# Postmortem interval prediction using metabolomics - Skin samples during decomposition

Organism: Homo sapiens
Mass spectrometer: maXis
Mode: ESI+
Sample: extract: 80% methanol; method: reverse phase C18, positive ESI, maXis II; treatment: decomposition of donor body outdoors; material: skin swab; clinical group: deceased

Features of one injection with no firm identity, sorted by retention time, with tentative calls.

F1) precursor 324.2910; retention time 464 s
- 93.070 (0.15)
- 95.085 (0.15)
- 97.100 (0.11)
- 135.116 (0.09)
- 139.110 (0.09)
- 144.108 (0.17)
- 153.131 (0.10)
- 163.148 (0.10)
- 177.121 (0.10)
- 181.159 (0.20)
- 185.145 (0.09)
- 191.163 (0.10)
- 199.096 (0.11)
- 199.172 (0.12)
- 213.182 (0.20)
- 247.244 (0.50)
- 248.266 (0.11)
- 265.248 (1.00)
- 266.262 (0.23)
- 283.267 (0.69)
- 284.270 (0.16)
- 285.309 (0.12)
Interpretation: Ion formula probably C20H38NO2+. A better scan would help confirm this. Some main peaks are unassigned, so the spectrum may be mixed.

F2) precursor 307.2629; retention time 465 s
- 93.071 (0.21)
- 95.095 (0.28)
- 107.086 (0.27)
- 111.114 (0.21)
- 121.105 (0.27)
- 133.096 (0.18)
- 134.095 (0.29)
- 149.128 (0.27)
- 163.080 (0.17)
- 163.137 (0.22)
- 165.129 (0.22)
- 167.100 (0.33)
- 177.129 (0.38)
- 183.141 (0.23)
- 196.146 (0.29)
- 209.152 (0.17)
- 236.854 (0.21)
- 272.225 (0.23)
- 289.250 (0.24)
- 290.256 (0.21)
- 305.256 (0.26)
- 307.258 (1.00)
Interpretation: Neutral losses: H2O + NH3 to 272.225. Low-mass fragments fit 165.129 C11H17O+, 93.071 C7H9+. Formula: undetermined. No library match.

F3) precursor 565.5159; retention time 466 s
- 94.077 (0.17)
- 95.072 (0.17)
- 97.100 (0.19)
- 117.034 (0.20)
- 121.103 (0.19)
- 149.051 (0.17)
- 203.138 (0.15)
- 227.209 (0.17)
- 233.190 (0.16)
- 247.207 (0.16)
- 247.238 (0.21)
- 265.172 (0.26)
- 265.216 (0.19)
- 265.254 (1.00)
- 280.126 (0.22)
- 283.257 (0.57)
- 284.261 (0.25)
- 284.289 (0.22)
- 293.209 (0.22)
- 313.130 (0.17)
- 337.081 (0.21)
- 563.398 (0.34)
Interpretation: Ion formula probably C36H69O4+.

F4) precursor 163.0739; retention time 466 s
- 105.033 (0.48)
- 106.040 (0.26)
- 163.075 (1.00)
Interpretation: The ion is C10H11O2+. A better scan would help confirm this.
Annotated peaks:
  m/z 105.033 C7H5O+ loss of C3H6O
  m/z 163.075 C10H11O2+ (precursor)
Structure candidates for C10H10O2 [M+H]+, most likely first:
  Benzoylacetone, CC(=O)CC(=O)c1ccccc1, p=45%
  Allyl benzoate, C=CCOC(=O)c1ccccc1, p=12%
  something else, p=43%

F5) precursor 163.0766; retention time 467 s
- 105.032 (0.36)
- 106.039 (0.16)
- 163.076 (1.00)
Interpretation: [M+H]+ of C10H10O2; best candidate, uncertain: Benzoylacetone, CC(=O)CC(=O)c1ccccc1.
Annotated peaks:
  m/z 105.032 C7H5O+ loss of C3H6O
  m/z 163.076 C10H11O2+ (precursor)
Structure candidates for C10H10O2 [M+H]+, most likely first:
  Benzoylacetone, CC(=O)CC(=O)c1ccccc1, p=50%
  Allyl benzoate, C=CCOC(=O)c1ccccc1, p=14%
  something else, p=36%

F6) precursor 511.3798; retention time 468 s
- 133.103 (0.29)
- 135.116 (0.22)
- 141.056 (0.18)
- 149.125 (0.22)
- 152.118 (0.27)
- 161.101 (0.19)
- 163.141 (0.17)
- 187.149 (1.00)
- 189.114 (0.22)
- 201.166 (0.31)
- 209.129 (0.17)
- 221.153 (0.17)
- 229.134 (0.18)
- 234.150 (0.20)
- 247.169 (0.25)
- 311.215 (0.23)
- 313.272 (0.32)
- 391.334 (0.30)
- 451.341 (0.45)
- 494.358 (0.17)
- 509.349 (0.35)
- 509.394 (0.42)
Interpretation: Neutral losses: NH3 to 494.358. Formula: undetermined. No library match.

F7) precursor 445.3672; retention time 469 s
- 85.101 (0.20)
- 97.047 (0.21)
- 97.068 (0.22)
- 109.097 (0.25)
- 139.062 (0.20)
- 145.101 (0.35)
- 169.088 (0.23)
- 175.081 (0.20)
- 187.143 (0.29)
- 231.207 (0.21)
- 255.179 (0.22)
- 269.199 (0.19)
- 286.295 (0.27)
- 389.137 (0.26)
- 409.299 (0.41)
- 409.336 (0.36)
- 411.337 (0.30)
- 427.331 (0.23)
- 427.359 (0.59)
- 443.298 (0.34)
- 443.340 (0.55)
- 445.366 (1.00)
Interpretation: Ion formula probably C29H49O3+. Some main peaks are unassigned, so the spectrum may be mixed.

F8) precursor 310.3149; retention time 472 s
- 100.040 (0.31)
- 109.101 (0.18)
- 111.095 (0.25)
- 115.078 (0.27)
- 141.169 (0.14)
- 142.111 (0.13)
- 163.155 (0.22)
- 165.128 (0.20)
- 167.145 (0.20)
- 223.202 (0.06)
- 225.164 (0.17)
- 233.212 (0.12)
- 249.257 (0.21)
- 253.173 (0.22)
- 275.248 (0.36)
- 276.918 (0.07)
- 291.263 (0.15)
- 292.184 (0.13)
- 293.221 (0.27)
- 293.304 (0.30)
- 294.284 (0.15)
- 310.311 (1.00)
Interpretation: Low-mass fragments fit 100.040 C4H6NO2+. Formula: undetermined. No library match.
